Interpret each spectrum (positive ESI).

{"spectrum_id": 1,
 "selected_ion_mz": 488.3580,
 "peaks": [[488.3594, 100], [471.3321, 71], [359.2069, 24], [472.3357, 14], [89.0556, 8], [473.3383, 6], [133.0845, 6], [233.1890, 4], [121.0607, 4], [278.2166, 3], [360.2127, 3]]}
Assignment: [M+NH4]+ of C26H46O7, probably CC(C)(C)CC(C)(C)c1ccc(OCCOCCOCCOCCOCCOCCO)cc1. Confidence 0.75. tR 10.9 min.
Peak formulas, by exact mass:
- 359.2069: C18H31O7+
- 471.3321: C26H47O7+ (NH3 lost)
- 488.3594: C26H50NO7+ precursor
Candidates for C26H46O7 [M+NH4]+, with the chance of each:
- 75% CC(C)(C)CC(C)(C)c1ccc(OCCOCCOCCOCCOCCOCCO)cc1
- 25% none of these

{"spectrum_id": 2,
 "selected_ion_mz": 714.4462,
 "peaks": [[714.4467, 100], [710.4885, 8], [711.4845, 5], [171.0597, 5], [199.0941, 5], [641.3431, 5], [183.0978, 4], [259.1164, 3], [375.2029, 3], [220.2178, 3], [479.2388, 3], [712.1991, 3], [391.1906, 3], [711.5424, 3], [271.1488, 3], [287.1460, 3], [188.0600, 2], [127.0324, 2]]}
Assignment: No formula scored well. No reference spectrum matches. tR 10.9 min.

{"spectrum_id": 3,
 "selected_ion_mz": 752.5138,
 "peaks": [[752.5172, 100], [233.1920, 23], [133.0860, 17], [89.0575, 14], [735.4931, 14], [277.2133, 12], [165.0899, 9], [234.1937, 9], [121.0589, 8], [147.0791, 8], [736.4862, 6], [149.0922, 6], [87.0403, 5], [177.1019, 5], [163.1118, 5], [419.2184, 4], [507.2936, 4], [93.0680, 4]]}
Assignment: Best ion formula, uncertain: C38H74NO13+. This scan alone may not settle the call. tR 10.9 min.

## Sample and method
Organism or sample type: Citrus sinensis
Instrument: maXis 4G
Study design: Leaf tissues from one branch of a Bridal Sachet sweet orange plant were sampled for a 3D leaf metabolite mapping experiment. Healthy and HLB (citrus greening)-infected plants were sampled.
Material: leaf
Extract: ethanol (100%)
Data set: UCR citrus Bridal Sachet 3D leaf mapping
